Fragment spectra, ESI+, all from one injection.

MsmsSpectrum(id="F1", selectedIonMz=162.0585, mzs=[89.0429, 90.0459, 92.0516, 116.0531, 117.0574, 120.0465, 134.0643, 144.0477, 145.0533, 146.0623, 154.0434, 162.0589], intensities=[25, 3, 4, 100, 7, 4, 9, 72, 5, 3, 3, 94], ion=["C4H9S+", "", "", "C5H10NS+", "", "", "C5H12NOS+", "C6H10NOS+", "", "", "", "C6H12NO2S+ (precursor)"])
ID: Tentative composition C6H12NO2S+. A better scan would help confirm this. Estimated probability 0.69. Retention time: 3.2 min.

MsmsSpectrum(id="F2", selectedIonMz=495.2986, mzs=[84.0854, 100.0798, 112.1163, 129.1425, 155.1219, 171.1536, 213.0940, 225.0943, 229.2059, 253.0884, 271.1000, 324.1624, 350.1787, 421.2145, 422.2174, 452.2560, 453.2606, 466.2724, 467.2750, 478.2720, 479.2747, 495.2986], intensities=[2, 4, 7, 4, 10, 2, 2, 7, 3, 4, 2, 2, 5, 9, 3, 8, 3, 27, 10, 11, 5, 100], ion=["", "", "", "", "", "", "", "", "", "C16H13O3+", "C17H11N4+", "C20H22NO3+", "C22H24NO3+", "C25H29N2O4+", "", "C26H34N3O4+", "", "C27H36N3O4+", "", "C28H36N3O4+", "", "C28H39N4O4+ (precursor)"])
ID: C28H39N4O4+; most likely C28H38N4O4 as [M+H]+. No structure assigned. Class: Macrolactams. A better scan would help confirm this. Estimated probability 0.72. Retention time: 3.2 min.
Possible structures for C28H38N4O4 [M+H]+ (probability): O=C1CC2NCCCNCCCCN(CCCN1)C(=O)CCc1ccc(O)c(c1)Oc1ccc2cc1 (in silico), p=0.12; other, p=0.88

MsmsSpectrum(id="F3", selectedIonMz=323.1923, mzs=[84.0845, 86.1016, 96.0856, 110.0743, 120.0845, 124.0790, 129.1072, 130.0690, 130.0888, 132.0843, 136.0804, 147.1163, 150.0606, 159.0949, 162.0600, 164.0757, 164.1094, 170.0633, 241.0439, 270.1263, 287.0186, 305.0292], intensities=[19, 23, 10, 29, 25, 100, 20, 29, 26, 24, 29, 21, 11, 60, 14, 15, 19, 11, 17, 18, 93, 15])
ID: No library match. No confident formula. Retention time: 3.2 min.

MsmsSpectrum(id="F4", selectedIonMz=164.0744, mzs=[84.9642, 89.0436, 91.0591, 93.0617, 94.0692, 95.0534, 104.0529, 105.0488, 116.0535, 117.0589, 118.0687, 119.0515, 122.0638, 128.0524, 133.0551, 134.0635, 136.0792, 144.0479, 145.0539, 146.0649, 162.0586, 164.0742], intensities=[9, 24, 20, 9, 27, 7, 14, 12, 66, 18, 34, 12, 73, 10, 8, 13, 7, 24, 7, 37, 100, 77], ion=["", "", "C4H11S+", "", "", "", "C4H10NS+", "", "C5H10NS+", "", "C5H12NS+", "", "C4H12NOS+", "", "", "C5H12NOS+", "C5H14NOS+", "", "", "C6H12NOS+", "", "C6H14NO2S+ (precursor)"])
ID: Tentative composition C6H14NO2S+. A better scan would help confirm this. Estimated probability 0.87. Retention time: 3.3 min.

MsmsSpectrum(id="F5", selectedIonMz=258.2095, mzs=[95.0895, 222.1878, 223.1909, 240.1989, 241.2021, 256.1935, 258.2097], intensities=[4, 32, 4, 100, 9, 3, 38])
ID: Tentative composition C14H28NO3+. A better scan would help confirm this. Retention time: 3.3 min.

MsmsSpectrum(id="F6", selectedIonMz=541.3403, mzs=[112.1164, 129.1423, 151.0793, 155.1217, 191.0741, 192.0777, 206.1206, 247.1469, 248.1309, 265.1577, 295.1687, 303.1736, 313.1774, 319.2043, 360.2317, 362.2462, 377.2571, 378.2598, 393.2888, 464.2545, 524.3157, 541.3409], intensities=[9, 16, 7, 5, 69, 8, 4, 4, 11, 5, 5, 6, 4, 7, 5, 8, 28, 8, 4, 12, 4, 100], ion=["", "", "", "", "C14H9N+•", "", "", "C14H19N2O2+", "C14H18NO3+", "C14H21N2O3+", "", "C17H23N2O3+", "C15H25N2O5+", "C18H27N2O3+", "", "C20H32N3O3+", "C20H33N4O3+", "", "C21H37N4O3+", "C27H34N3O4+", "C30H42N3O5+", "C30H45N4O5+ (precursor)"])
ID: C30H45N4O5+; most likely C30H44N4O5 as [M+H]+. No structure assigned. Estimated probability 0.74. Retention time: 3.4 min.

MsmsSpectrum(id="F7", selectedIonMz=222.0793, mzs=[107.0532, 116.0536, 134.0639, 144.0482, 148.0436, 162.0589, 163.0623, 206.1210], intensities=[25, 6, 10, 18, 7, 100, 6, 5], ion=["C4H11OS+", "C5H10NS+", "C5H12NOS+", "C6H10NOS+", "C5H10NO2S+", "C6H12NO2S+", "", ""])
ID: C8H16NO4S+; most likely C8H15NO4S as [M+H]+. No structure assigned. Estimated probability 0.80. Retention time: 3.4 min.

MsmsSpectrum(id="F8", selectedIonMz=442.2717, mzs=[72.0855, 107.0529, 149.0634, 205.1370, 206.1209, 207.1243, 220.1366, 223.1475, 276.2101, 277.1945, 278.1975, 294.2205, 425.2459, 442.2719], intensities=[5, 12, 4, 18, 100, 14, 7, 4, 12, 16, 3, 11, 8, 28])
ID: Tentative composition C25H36N3O4+. A better scan would help confirm this. Much of the strong signal is not assigned to this ion. Retention time: 3.4 min.

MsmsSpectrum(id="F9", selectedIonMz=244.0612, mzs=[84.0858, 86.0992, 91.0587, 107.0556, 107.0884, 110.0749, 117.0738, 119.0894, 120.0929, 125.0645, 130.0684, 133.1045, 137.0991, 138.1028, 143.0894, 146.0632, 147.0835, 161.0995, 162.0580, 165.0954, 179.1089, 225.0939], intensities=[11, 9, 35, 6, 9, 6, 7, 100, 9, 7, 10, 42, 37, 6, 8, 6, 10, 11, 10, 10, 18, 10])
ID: Tentative composition C8H15NNaO4S+. Another ion of the same compound would help confirm this. Retention time: 3.4 min.

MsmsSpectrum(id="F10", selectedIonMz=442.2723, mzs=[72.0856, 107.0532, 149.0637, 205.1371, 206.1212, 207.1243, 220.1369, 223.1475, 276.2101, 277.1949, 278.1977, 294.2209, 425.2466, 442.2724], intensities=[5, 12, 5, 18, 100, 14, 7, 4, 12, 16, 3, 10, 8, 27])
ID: Tentative composition C25H36N3O4+. A better scan would help confirm this. Much of the strong signal is not assigned to this ion. Retention time: 3.4 min.

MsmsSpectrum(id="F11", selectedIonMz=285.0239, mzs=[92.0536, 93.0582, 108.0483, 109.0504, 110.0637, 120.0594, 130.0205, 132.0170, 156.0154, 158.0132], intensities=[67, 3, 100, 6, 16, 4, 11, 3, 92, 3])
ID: Likely Sulfachloropyridazine, Nc1ccc(S(=O)(=O)Nc2ccc(Cl)nn2)cc1 (C10H9ClN4O2S, [M+H]+). Retention time: 3.4 min.

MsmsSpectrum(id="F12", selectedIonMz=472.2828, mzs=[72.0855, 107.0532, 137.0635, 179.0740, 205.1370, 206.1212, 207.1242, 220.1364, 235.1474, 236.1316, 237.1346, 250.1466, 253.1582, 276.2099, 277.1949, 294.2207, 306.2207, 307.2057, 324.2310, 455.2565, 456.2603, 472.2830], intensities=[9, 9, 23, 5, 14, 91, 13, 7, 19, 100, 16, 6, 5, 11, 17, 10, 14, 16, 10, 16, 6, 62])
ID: C26H38N3O5+; most likely C26H37N3O5 as [M+H]+. No structure assigned. Retention time: 3.5 min.

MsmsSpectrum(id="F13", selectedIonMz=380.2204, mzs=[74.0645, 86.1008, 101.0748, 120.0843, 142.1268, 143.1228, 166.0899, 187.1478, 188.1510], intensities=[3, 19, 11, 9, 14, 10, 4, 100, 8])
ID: Ion formula C19H30N3O5+; adduct and structure open. A better scan would help confirm this. Retention time: 3.5 min.

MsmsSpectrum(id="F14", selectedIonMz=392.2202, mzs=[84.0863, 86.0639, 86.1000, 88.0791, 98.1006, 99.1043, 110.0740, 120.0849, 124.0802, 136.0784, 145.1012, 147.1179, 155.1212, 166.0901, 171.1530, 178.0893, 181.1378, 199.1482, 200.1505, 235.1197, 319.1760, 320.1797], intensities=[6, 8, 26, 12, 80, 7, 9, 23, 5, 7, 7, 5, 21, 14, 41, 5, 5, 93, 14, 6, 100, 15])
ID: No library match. No confident formula. Retention time: 3.5 min.

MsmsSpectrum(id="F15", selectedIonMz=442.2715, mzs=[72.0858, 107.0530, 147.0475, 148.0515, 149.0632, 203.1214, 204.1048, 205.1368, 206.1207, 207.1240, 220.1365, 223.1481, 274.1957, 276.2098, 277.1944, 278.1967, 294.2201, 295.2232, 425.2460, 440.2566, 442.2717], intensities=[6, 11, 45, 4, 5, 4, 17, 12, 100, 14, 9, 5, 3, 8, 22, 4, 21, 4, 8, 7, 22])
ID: Tentative composition C25H36N3O4+. A better scan would help confirm this. Much of the strong signal is not assigned to this ion. Retention time: 3.6 min.

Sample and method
Species: Mus musculus
Instrument: impact
Infection phase: post
Latitude and longitude as deposited: 32.84 N, 117.26 W
Time: day 21 post-infection
Health: Chagas disease (infected)
Extract: 50% methanol
Material: feces
Method: LC-MS C18 positive ESI, maXis Impact
Treatment: Trypanosoma cruzi infection (CL+Luc)
Tags: Chagas, fecal, Trypanosoma cruzi
MassIVE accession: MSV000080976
